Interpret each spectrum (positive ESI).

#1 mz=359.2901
81.0691;3
115.0863;100 C5H11N2O+
116.0702;12 C5H10NO2+
116.0878;4
133.0973;11 C5H13N2O2+
135.1167;3
141.0651;6 C6H9N2O2+
147.1168;3
157.0975;4
161.1326;4
275.2010;3
305.2582;3
323.2684;22 C19H35N2O2+ (loss of 2 H2O)
324.2680;4
341.2787;36 C19H37N2O3+ (loss of H2O)
342.2692;9
357.2785;27
359.2899;46 C19H39N2O4+ (precursor)
Tentatively 3-hydroxytetradecanoyl ornithine, CCCCCCCCCCCC(O)CC(=O)NC(CCCN)C(=O)O or a related isomer (C19H38N2O4, [M+H]+). Likely class: Carboxylic acids and derivatives. Estimated probability 0.69. RT 224 s.
Ranked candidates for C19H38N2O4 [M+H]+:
- 3-hydroxytetradecanoyl ornithine, CCCCCCCCCCCC(O)CC(=O)NC(CCCN)C(=O)O (0.69)
- other (0.31)

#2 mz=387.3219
95.0853;3
115.0862;100 C5H11N2O+
116.0713;16 C5H10NO2+
133.0969;9 C5H13N2O2+
141.0656;4
157.0972;3
333.2893;3
351.3015;23 C21H39N2O2+ (loss of 2 H2O)
352.2973;5
369.3102;41 C21H41N2O3+ (loss of H2O)
370.2997;13
385.3457;2
387.3222;52 C21H43N2O4+ (precursor)
Tentatively 3-hydroxyhexadecanoyl ornithine, CCCCCCCCCCCCCC(O)CC(=O)NC(CCCN)C(=O)O or a related isomer (C21H42N2O4, [M+H]+). Likely class: Carboxylic acids and derivatives. Estimated probability 0.61. RT 261 s.
Ranked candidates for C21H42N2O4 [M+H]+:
- 3-hydroxyhexadecanoyl ornithine, CCCCCCCCCCCCCC(O)CC(=O)NC(CCCN)C(=O)O (0.61)
- other (0.39)

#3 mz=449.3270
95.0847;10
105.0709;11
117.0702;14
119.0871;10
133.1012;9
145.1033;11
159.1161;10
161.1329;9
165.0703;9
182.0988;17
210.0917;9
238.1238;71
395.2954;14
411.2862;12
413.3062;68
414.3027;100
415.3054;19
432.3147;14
Composition C27H45O5+; not identified further. Much of the strong signal is not assigned to this ion. RT 198 s.

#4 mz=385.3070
81.0691;9 C6H9+
91.0530;10
102.0520;7
112.0941;6
115.0873;100 C5H11N2O+
116.0698;8 C5H10NO2+
121.1033;10
133.0975;20 C5H13N2O2+
141.0654;9 C6H9N2O2+
147.1147;7
164.1007;6
203.1810;14 C15H23+ (loss of C6H18N2O4)
349.2826;22 C21H37N2O2+ (loss of 2 H2O)
350.2816;7
360.2268;6
365.3198;12
367.2927;30
385.3054;47 C21H41N2O4+ (precursor)
Likely formula C21H40N2O4 ([M+H]+, ion C21H41N2O4+). Estimated probability 0.80. RT 239 s.
Ranked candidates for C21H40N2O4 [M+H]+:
- 2,5-bis(octanoylamino)pentanoic acid, CCCCCCCC(=O)NCCCC(NC(=O)CCCCCCC)C(=O)O (0.13)
- CCCCCCCCC(=O)CCCCCCC(=O)NC(CCCN)C(=O)O (in silico) (0.08)
- other (0.79)

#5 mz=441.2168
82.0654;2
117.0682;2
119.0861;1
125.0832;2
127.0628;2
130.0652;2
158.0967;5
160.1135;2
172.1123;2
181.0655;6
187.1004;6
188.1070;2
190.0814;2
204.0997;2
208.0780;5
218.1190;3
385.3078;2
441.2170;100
Low-mass fragments fit 172.1123 C12H14N+, 160.1135 C11H14N+, 158.0967 C11H12N+, 130.0652 C9H8N+, 119.0861 C9H11+, 82.0654 C5H8N+. Often a marker: 130.0652 (indole methylene); isomers are possible. RT 188 s.

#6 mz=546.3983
85.1007;19 C6H13+
87.0439;24 C4H7O2+
89.0594;33
103.0381;32 C4H7O3+
121.0647;33 C8H9O+
131.0678;19
133.0845;86
147.0770;13
165.0890;22
177.1147;32
209.1162;20 C12H17O3+
247.2077;20 C17H27O+
291.2310;25 C19H31O2+
403.2314;61 C20H35O8+ (loss of C9H21N)
465.2487;15
529.3696;100
530.3759;36
546.3948;39 C29H56NO8+ (precursor)
Tentative composition C29H56NO8+. Likely class: Phenol ethers. Estimated probability 0.85. RT 281 s.

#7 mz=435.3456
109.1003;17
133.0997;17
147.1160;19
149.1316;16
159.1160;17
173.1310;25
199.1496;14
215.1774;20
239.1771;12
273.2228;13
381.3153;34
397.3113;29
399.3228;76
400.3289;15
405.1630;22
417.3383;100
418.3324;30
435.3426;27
Tentative composition C27H47O4+. This scan alone may not settle the call. RT 216 s.

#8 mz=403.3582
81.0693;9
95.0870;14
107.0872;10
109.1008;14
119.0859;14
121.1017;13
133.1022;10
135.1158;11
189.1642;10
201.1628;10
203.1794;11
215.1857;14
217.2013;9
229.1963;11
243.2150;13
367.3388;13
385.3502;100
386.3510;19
Composition C27H47O2+; not identified further. RT 295 s.

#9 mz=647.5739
81.0692;3
95.0851;2
306.2812;4
307.2620;3
324.2909;100 C20H38NO2+
325.2941;17
346.2729;14 C22H36NO2+
347.2765;3
Tentative composition C40H75N2O4+. Estimated probability 0.62. RT 302 s.

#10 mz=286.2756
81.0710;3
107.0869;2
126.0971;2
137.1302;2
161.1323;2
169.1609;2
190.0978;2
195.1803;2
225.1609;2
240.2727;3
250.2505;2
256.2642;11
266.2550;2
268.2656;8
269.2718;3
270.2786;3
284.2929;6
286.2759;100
Composition C17H36NO2+; not identified further. RT 298 s.

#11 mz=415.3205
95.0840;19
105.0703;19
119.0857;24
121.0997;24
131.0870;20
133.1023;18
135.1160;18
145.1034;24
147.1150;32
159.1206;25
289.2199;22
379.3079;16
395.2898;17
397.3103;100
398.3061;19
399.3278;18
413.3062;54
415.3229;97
Composition C27H43O3+; not identified further. RT 197 s.

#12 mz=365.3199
141.0702;9 C11H9+
143.0854;9 C11H11+
155.0856;10 C12H11+
165.0699;8
167.0853;9 C13H11+ (loss of C14H30)
169.1036;18
170.1101;30
171.1209;8
181.1004;11 C14H13+ (loss of C13H28)
182.1080;13
184.1246;12
211.1487;24 C16H19+ (loss of C11H22)
237.1627;15 C18H21+ (loss of C9H20)
252.1884;9
253.1959;10 C19H25+ (loss of C8H16)
283.2423;39 C21H31+ (loss of C6H10)
297.2606;15
365.3199;100 C27H41+ (precursor)
Tentative composition C27H41+. Estimated probability 0.75. RT 263 s.
Ranked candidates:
- Cc1cc2c(c3c1C(C(C)CCCC(C)C)CC3)CCC1CC(O)CCC21C as [M+H-H2O]+ (0.09)
- Cc1c2c(cc3c1CCC1(C)C3CCC1C(C)CCCC(C)C)C=CCC2 as [M+H]+ (0.05)
- other (0.86)

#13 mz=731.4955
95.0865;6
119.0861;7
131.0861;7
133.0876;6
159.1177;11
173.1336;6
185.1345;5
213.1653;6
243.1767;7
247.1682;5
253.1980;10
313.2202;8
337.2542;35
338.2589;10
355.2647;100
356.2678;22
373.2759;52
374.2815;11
Low-mass fragments fit 173.1336 C13H17+, 159.1177 C12H15+, 131.0861 C10H11+, 119.0861 C9H11+, 95.0865 C7H11+. RT 235 s.

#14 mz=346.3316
83.0825;2
85.0680;1
88.0753;10 C4H10NO+
102.0930;2
129.0755;2
132.1018;2 C6H14NO2+
133.0641;3
150.1155;1
173.1433;2
239.0027;1
245.0952;1
284.2954;23 C18H38NO+ (loss of C2H6O2)
285.3000;3
286.2317;1
309.2798;2
311.2005;1
328.2941;1
346.3316;100 C20H44NO3+ (precursor)
Tentative composition C20H44NO3+. Estimated probability 0.79. RT 274 s.

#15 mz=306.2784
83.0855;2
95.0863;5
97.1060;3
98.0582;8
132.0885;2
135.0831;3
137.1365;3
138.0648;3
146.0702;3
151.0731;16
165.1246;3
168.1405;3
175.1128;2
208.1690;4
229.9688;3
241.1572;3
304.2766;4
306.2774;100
Low-mass fragments fit 95.0863 C7H11+, 83.0855 C6H11+. RT 216 s.

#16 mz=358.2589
79.0555;2 C6H7+
81.0695;11 C6H9+
85.0276;4 C4H5O2+
95.0855;25 C7H11+
115.0554;4 C9H7+
119.0861;3 C9H11+
129.0801;2
137.1320;14 C10H17+
144.0998;3
155.1435;13 C10H19O+
160.0499;2
171.0412;3
203.0696;11
204.0734;2
299.1865;4 C16H27O5+ (loss of C3H9N)
356.2444;6
356.2924;3
358.2593;100 C19H36NO5+ (precursor)
Tentative composition C19H36NO5+. Estimated probability 0.53. RT 188 s.

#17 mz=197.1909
81.0678;20
82.0762;8
83.0492;8 C5H7O+ (loss of C8H18)
83.0852;59 C6H11+ (loss of C7H14O)
95.0856;62 C7H11+ (loss of C6H14O)
97.1001;23 C7H13+ (loss of C6H12O)
99.0801;12 C6H11O+ (loss of C7H14)
105.0396;8
109.1012;55 C8H13+ (loss of C5H12O)
113.0942;12
115.1118;12 C7H15O+ (loss of C6H10)
123.1171;38 C9H15+ (loss of C4H10O)
139.1463;9
141.1275;21 C9H17O+ (loss of C4H8)
179.0236;8
179.1471;8
179.1806;54 C13H23+ (loss of H2O)
197.1916;100 C13H25O+ (precursor)
Likely formula C13H24O ([M+H]+, ion C13H25O+). Estimated probability 0.90. RT 238 s.

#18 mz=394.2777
81.0703;82 C6H9+
85.0287;36 C4H5O2+
93.0669;20
95.0836;33
105.0700;18 C8H9+
107.0847;26 C8H11+
109.1005;29 C8H13+
121.1009;76 C9H13+
122.0268;92 C3H8NO2S+
123.1163;25 C9H15+
124.1161;18
135.1186;26
137.1350;30
145.0339;17
147.1151;22
149.1335;100 C11H17+
191.1837;21
229.2026;20
Tentative composition C23H40NO2S+. Estimated probability 0.58. RT 304 s.
Ranked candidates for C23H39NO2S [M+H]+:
- S-geranylgeranyl-cysteine, CC(C)=CCCC(C)=CCCC(C)=CCCC(C)=CCSCC(N)C(=O)O (0.39)
- other (0.61)

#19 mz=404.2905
93.0684;15
95.0851;15 C7H11+
123.0822;12
135.1160;13 C10H15+
139.0736;13
150.0686;38
151.0749;100 C9H11O2+
163.1124;13 C11H15O+
175.0743;10
191.1036;21
205.1965;13 C15H25+ (loss of C8H13N3O3)
223.2052;10 C15H27O+ (loss of C8H11N3O2)
241.1218;11
255.2099;12 C19H27+ (loss of C4H11N3O3)
283.2235;10
386.2791;21 C23H36N3O2+ (loss of H2O)
402.2175;11
404.2915;61 C23H38N3O3+ (precursor)
Tentative composition C23H38N3O3+. Estimated probability 0.55. RT 217 s.

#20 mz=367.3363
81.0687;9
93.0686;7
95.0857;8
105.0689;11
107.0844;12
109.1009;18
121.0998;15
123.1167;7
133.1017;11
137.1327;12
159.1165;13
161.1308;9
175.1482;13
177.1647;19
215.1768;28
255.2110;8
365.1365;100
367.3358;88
Tentative composition C27H43+. RT 281 s.

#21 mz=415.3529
81.0689;8 C6H9+
93.0701;10 C7H9+
95.0854;9 C7H11+
97.0753;9 C5H9N2+
115.0868;100 C5H11N2O+
116.0721;10
121.1003;7 C9H13+
133.0961;11 C5H13N2O2+
177.1631;7 C13H21+
233.2267;15
234.2319;6
361.3236;9 C23H41N2O+ (loss of 3 H2O)
379.3342;29 C23H43N2O2+ (loss of 2 H2O)
380.3232;7
397.3427;38 C23H45N2O3+ (loss of H2O)
398.3452;14
413.2868;8
415.3516;71 C23H47N2O4+ (precursor)
Likely formula C23H46N2O4 ([M+H]+, ion C23H47N2O4+). Likely class: Carboxylic acids and derivatives. Estimated probability 0.94. RT 312 s.
Ranked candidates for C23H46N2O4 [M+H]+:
- 3-hydroxyoctadecanoyl ornithine, CCCCCCCCCCCCCCCC(O)CC(=O)NC(CCCN)C(=O)O (0.11)
- other (0.89)

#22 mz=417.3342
81.0686;23
105.0687;16 C8H9+
109.0972;25
119.0857;50 C9H11+
121.1006;21 C9H13+
133.1016;21 C10H13+
135.1159;25 C10H15+
145.1002;35 C11H13+
159.1169;37 C12H15+
161.1314;17 C12H17+
175.1486;62 C13H19+
176.1533;20
187.1495;18 C14H19+
381.3145;41 C27H41O+ (loss of 2 H2O)
397.3098;52
399.3245;57 C27H43O2+ (loss of H2O)
415.3184;100
417.3320;39 C27H45O3+ (precursor)
Tentative composition C27H45O3+. Likely class: Steroids and steroid derivatives. Estimated probability 0.84. RT 216 s.
Ranked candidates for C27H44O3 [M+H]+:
- Calcitriol, C=C1C(=CC=C2CCCC3(C)C2CCC3C(C)CCCC(C)(C)O)CC(O)CC1O (0.11)
- Secalciferol, C=C1CCC(O)CC1=CC=C1CCCC2(C)C1CCC2C(C)CCC(O)C(C)(C)O (0.08)
- Tacalcitol, C=C1C(=CC=C2CCCC3(C)C2CCC3C(C)CCC(O)C(C)C)CC(O)CC1O (0.04)
- other (0.77)

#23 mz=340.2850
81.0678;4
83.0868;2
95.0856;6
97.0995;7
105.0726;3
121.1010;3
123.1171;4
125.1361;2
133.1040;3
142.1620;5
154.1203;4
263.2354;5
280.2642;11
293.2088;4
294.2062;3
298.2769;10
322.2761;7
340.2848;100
Composition C20H38NO3+; not identified further. RT 317 s.

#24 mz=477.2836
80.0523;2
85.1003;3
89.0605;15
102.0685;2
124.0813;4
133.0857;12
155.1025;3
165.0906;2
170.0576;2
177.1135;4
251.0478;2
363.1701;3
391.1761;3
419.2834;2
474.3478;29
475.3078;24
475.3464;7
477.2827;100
Low-mass fragments fit 89.0605 C4H9O2+, 85.1003 C6H13+. Often a marker: 89.0605 (polyethylene glycol unit); isomers are possible. RT 288 s.

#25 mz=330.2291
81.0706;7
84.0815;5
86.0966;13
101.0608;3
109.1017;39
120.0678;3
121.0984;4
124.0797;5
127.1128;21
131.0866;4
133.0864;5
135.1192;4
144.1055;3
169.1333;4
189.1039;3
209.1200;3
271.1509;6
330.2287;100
Low-mass fragments fit 127.1128 C8H15O+, 109.1017 C8H13+, 101.0608 C5H9O2+, 86.0966 C5H12N+, 84.0815 C5H10N+, 81.0706 C6H9+. Often a marker: 86.0966 (leucine or isoleucine immonium); isomers are possible. RT 158 s.

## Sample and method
Organism or sample type: Homo sapiens
MS platform: maXis
Preparation in this study: Swab heads extracted with 90% ethanol, sonicated, dried and resuspended; RP-HPLC (Kinetex C18) with Bruker Impact HD qTOF, positive ESI, data-dependent MS/MS, 13 min gradient.
Run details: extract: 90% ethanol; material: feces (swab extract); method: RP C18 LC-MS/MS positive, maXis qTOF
Project: AMG 500 antibiotics 09222016
